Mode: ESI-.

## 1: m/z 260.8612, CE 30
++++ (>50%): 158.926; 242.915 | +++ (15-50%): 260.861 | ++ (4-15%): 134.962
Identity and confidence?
Reads as inorganic or metal-containing ion. A better scan would help confirm this. Retention time: 478 s.

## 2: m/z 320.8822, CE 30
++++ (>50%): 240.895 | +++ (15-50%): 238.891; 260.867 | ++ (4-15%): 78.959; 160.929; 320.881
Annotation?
Reads as inorganic or metal-containing ion. The spectrum may be mixed. Retention time: 478 s.

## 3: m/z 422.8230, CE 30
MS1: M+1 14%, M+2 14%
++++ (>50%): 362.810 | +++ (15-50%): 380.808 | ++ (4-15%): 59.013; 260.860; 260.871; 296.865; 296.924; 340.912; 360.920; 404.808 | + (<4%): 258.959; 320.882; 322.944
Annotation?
Reads as inorganic or metal-containing ion. Retention time: 479 s.

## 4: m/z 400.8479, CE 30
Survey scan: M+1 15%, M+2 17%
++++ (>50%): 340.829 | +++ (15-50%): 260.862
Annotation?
Ion formula probably C10H7Cl6O4-. Retention time: 478 s.
Candidates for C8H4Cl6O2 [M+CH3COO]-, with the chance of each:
  0.46 O=C(O)C1CC2(Cl)C(Cl)=C(Cl)C1(Cl)C2(Cl)Cl
  0.54 none of these
Peak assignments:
  260.862 C7H2Cl5-
  340.829 C8H3Cl6O2- loss of C2H4O2

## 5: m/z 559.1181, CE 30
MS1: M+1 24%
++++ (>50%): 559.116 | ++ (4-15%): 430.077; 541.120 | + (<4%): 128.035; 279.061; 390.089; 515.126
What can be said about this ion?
Neutral losses: CO2 to 515.126, C5H7NO3 to 430.077. By mass alone: 128.035 C5H6NO3-. Retention time: 472 s.

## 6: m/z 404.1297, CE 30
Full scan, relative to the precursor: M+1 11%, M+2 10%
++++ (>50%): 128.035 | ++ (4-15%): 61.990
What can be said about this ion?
C15H22N3O10-; most likely C15H23N3O10 as [M-H]-. No structure assigned. A better scan would help confirm this. Retention time: 472 s.
Candidates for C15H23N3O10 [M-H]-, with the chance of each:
  0.26 H-Glu-Glu-Glu-OH, NC(CCC(=O)O)C(=O)NC(CCC(=O)O)C(=O)NC(CCC(=O)O)C(=O)O
  0.03 H-gamma-Glu-gamma-Glu-Glu-OH, NC(CCC(=O)NC(CCC(=O)NC(CCC(=O)O)C(=O)O)C(=O)O)C(=O)O
  0.71 none of these
Peak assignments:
  128.035 C5H6NO3-

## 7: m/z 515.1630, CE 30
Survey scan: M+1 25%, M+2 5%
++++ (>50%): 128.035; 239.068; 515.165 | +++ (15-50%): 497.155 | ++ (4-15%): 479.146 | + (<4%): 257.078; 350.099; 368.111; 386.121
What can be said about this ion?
C20H27N4O12-; most likely C20H28N4O12 as [M-H]-. No structure assigned. Retention time: 475 s.
Candidates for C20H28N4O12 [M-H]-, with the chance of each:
  0.13 O=C(O)CCC(NC(=O)C(CCC(=O)O)NC(=O)C(CCC(=O)O)NC(=O)C1CCC(=O)N1)C(=O)O (in silico)
  0.07 O=C(O)CCC1NC(=O)C(CCC(=O)O)NC(=O)C(CCC(=O)O)NC(=O)C(CCC(=O)O)NC1=O (in silico)
  0.80 none of these
Peak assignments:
  128.035 C5H6NO3-
  239.068 C10H11N2O5-
  257.078 C10H13N2O6-
  350.099 C15H16N3O7-
  368.111 C15H18N3O8-
  386.121 C15H20N3O9-
  479.146 C20H23N4O10- loss of 2 H2O
  497.155 C20H25N4O11- loss of H2O
  515.165 C20H27N4O12- precursor

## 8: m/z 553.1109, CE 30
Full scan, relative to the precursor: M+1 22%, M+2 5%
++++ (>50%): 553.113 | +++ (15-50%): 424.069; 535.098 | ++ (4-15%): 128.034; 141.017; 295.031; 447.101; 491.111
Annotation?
Candidate ion formulas, none certain: C26H21N2O12-, score 0.12. Neutral losses: H2O to 535.098, C5H7NO3 to 424.069. Retention time: 472 s.

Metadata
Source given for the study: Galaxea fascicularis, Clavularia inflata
Mass spectrometer: ABI Sciex 6600 TripleTOF
Preparation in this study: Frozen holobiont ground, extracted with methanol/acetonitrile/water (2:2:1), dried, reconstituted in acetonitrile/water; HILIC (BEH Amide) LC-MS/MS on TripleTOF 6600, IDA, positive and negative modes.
Treatment: control (27 °C)
Time: 72 h
Material: whole coral holobiont
Method: HILIC, negative mode
Title: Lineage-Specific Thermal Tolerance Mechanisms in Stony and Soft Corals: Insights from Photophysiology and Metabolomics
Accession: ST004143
